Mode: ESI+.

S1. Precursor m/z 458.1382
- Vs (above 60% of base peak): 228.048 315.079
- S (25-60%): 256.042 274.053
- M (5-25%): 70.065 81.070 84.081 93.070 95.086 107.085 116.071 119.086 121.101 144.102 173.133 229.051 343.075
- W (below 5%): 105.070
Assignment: Formula candidates: C22H24N3O6S+ (100% of fragment height). The first would be C22H23N3O6S as [M+H]+. Under C22H24N3O6S+: main product ions: 343.075 C17H15N2O4S+, 315.079 C16H15N2O3S+, 274.053 C14H12NO3S+, 256.042 C14H10NO2S+, 228.048 C13H10NOS+, 173.133 C13H17+, 144.102 C7H14NO2+, 121.101 C9H13+, 119.086 C9H11+, 116.071 C5H10NO2+, 107.085 C8H11+, 105.070 C8H9+, 95.086 C7H11+, 93.070 C7H9+, 84.081 C5H10N+, 81.070 C6H9+, 70.065 C4H8N+. Eluted at 255 s.

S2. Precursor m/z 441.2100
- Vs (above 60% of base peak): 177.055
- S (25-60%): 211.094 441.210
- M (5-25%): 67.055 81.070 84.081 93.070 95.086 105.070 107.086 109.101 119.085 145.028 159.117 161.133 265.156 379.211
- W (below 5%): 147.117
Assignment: Ion C20H34NaO9+, likely [M+Na]+ of C20H34O9; structure open. (p = 0.81). Eluted at 255 s.
Peak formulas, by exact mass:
- m/z 441.210 C20H34NaO9+ precursor
- m/z 379.211 C19H32NaO6+ (CH2O3 lost)
- m/z 211.094 C9H16NaO4+
- m/z 177.055 C10H9O3+
- m/z 161.133 C12H17+
- m/z 159.117 C12H15+
- m/z 147.117 C11H15+
- m/z 145.028 C9H5O2+
- m/z 119.085 C9H11+
- m/z 109.101 C8H13+
- m/z 107.086 C8H11+
- m/z 105.070 C8H9+
- m/z 95.086 C7H11+
- m/z 93.070 C7H9+
- m/z 81.070 C6H9+
- m/z 67.055 C5H7+

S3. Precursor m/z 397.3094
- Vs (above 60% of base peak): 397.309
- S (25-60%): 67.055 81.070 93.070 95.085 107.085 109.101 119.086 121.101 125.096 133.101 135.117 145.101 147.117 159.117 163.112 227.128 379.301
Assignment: Small ions: 163.112 C11H15O+, 159.117 C12H15+, 147.117 C11H15+, 145.101 C11H13+, 135.117 C10H15+, 133.101 C10H13+, 125.096 C8H13O+, 121.101 C9H13+, 119.086 C9H11+, 109.101 C8H13+, 107.085 C8H11+, 95.085 C7H11+, 93.070 C7H9+, 81.070 C6H9+, 67.055 C5H7+. Eluted at 255 s.

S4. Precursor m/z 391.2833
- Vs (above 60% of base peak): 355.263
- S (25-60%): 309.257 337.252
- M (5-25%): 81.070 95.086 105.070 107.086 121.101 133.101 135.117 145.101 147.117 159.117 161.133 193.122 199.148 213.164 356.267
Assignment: Ion C24H39O4+, likely [M+H]+ of C24H38O4; structure open. Likely class: Steroids and steroid derivatives. (p = 0.91). Eluted at 256 s.
Candidates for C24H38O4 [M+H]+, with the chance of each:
- Apocholic acid, CC(CCC(=O)O)C1CCC2=C3CCC4CC(O)CCC4(C)C3CC(O)C21C (30%)
- CC(CCC(=O)O)C1CCC2C3CCC4CCCCC4(C)C3C(=O)C(O)C12C (8%)
- 3beta-Hydroxy-11-oxo-5beta-cholan-24-oic Acid, CC(CCC(=O)O)C1CCC2C3CCC4CC(O)CCC4(C)C3C(=O)CC12C (6%)
- 3a,7k-chenodeoxy-cholic-acid, CC(CCC(=O)O)C1CCC2C3C(=O)CC4CC(O)CCC4(C)C3CCC12C (4%)
- none of these (52%)
Peak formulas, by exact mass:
- m/z 355.263 C24H35O2+ (2 H2O lost)
- m/z 337.252 C24H33O+ (3 H2O lost)
- m/z 309.257 C23H33+ (CH6O4 lost)
- m/z 213.164 C16H21+
- m/z 199.148 C15H19+
- m/z 193.122 C12H17O2+
- m/z 161.133 C12H17+
- m/z 159.117 C12H15+
- m/z 147.117 C11H15+
- m/z 145.101 C11H13+
- m/z 135.117 C10H15+
- m/z 133.101 C10H13+
- m/z 121.101 C9H13+
- m/z 107.086 C8H11+
- m/z 105.070 C8H9+
- m/z 95.086 C7H11+
- m/z 81.070 C6H9+

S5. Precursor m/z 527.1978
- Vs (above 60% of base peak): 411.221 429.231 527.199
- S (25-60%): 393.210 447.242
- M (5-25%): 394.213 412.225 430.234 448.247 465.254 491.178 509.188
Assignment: Neutral losses: H2O to 509.188, SO3 to 447.242. Formula candidates: C31H31N2O4S+ (84% of fragment height); C25H36ClN2O6S+ (91% of fragment height). Eluted at 257 s.

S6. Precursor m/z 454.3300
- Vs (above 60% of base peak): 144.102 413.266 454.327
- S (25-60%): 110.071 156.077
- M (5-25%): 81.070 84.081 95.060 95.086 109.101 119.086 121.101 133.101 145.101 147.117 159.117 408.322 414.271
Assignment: Small ions: 159.117 C12H15+, 156.077 C6H10N3O2+, 147.117 C11H15+, 145.101 C11H13+, 144.102 C7H14NO2+, 133.101 C10H13+, 121.101 C9H13+, 119.086 C9H11+, 110.071 C5H8N3+, 109.101 C8H13+, 95.086 C7H11+, 95.060 C5H7N2+, 84.081 C5H10N+, 81.070 C6H9+. Eluted at 258 s.

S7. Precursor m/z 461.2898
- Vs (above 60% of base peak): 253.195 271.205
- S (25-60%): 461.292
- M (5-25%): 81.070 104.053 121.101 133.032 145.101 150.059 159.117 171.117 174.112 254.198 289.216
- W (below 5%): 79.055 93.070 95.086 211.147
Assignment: Small ions: 174.112 C8H16NO3+, 171.117 C13H15+, 159.117 C12H15+, 145.101 C11H13+, 121.101 C9H13+, 81.070 C6H9+. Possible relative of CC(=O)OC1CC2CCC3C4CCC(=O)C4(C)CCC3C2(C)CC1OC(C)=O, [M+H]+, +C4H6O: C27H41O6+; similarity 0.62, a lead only. Eluted at 259 s.

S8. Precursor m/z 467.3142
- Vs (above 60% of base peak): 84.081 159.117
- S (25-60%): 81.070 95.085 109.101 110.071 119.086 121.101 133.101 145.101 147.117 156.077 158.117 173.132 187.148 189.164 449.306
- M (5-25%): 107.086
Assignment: Small ions: 173.132 C13H17+, 159.117 C12H15+, 158.117 C8H16NO2+, 156.077 C6H10N3O2+, 147.117 C11H15+, 145.101 C11H13+, 133.101 C10H13+, 121.101 C9H13+, 119.086 C9H11+, 110.071 C5H8N3+, 109.101 C8H13+, 107.086 C8H11+, 95.085 C7H11+, 84.081 C5H10N+, 81.070 C6H9+. Eluted at 259 s.

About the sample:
Species: Mus musculus
Acquired on: Q Exactive
Sample metadata: latitude and longitude as deposited: 42.06 N, 87.67 W; time: necropsy; strain: C57BL/6N; treatment: BBS (control); method: C18 reverse phase, positive mode, Q Exactive; material: stool; extract: methanol-water (1:1); sleep: ad libitum
Dataset: ONR Primary - Stool
